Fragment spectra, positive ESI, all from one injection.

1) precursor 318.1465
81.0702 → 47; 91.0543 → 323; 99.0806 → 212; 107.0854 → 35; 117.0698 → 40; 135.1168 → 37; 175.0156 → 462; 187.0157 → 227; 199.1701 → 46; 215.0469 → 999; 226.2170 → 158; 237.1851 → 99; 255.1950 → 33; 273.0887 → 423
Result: Precursor loses C2H7N to 273.0887. By mass alone: 99.0806 C6H11O+, 91.0543 C7H7+. Formula candidates: C14H25NO5P+ (84% of fragment height). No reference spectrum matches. RT 463 s.

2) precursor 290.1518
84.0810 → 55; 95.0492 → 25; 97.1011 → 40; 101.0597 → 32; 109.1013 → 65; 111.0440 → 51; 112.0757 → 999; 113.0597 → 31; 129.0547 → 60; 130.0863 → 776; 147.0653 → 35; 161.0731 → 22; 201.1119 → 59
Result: By mass alone: 130.0863 C6H12NO2+, 112.0757 C6H10NO+, 109.1013 C8H13+. No confident formula. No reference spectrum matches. RT 483 s.

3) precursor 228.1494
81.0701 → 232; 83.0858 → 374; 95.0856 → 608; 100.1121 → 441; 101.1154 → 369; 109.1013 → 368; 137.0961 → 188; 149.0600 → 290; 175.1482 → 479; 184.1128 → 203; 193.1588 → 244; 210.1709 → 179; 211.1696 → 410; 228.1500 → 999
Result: Ion formula probably C14H18N3+. A better scan would help confirm this. RT 475 s.

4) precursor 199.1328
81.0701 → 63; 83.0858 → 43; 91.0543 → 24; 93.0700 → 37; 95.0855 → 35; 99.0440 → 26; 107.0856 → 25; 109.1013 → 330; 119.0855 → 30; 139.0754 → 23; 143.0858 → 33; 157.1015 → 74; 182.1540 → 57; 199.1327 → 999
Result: Ion C11H19O3+, likely [M+H]+ of C11H18O3; structure open. RT 484 s.

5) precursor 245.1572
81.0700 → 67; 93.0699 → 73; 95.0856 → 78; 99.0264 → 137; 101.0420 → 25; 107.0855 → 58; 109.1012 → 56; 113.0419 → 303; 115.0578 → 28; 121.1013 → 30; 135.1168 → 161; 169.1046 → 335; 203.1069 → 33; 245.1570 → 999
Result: Formula candidates: C13H25O2S+ (85% of fragment height). Under C13H25O2S+: assigned ions: 169.1046 C10H17S+, 135.1168 C10H15+, 113.0419 C6H9S+. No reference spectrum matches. RT 471 s.

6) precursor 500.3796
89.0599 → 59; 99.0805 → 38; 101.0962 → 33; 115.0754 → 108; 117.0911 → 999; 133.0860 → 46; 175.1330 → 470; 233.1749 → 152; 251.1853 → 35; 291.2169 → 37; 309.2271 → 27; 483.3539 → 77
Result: [M+NH4]+ of C24H50O9, probably PPG (8), CC(O)COC(C)COC(C)COC(C)COC(C)COC(C)COC(C)COC(C)CO. RT 470 s.
Possible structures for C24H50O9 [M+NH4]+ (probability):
  PPG (8), CC(O)COC(C)COC(C)COC(C)COC(C)COC(C)COC(C)COC(C)CO 0.77
  OCCCOCCCOCCCOCCCOCCCOCCCOCCCOCCCO 0.05
  CC(O)COC(C)COC(C)COC(C)COCC(C)OCC(C)OCC(C)OCC(C)O 0.04
  none of these 0.14

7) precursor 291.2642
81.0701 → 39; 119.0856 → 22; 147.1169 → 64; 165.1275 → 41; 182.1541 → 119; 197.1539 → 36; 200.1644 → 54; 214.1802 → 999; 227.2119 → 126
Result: Formula candidates: C15H35N2O3+ (72% of fragment height). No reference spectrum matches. RT 466 s.

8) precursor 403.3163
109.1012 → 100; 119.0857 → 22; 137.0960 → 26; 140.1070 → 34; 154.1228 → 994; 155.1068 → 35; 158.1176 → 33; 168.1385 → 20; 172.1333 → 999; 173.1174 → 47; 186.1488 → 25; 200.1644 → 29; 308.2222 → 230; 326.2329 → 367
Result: Formula candidates: C21H43N2O5+ (98% of fragment height). Under C21H43N2O5+: assigned ions: 326.2329 C18H32NO4+, 308.2222 C18H30NO3+, 172.1333 C9H18NO2+, 154.1228 C9H16NO+. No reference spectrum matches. RT 476 s.

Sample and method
Source given for the study: environmental samples
MS platform: Q Exactive
Preparation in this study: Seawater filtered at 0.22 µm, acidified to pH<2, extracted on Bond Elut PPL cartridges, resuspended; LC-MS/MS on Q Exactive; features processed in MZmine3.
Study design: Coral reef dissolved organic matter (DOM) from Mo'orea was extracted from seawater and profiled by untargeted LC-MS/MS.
Method: Q Exactive LC-MS/MS, PPL extract
Setting: coral reef, Mo'orea
Material: seawater DOM (PPL extract)
Data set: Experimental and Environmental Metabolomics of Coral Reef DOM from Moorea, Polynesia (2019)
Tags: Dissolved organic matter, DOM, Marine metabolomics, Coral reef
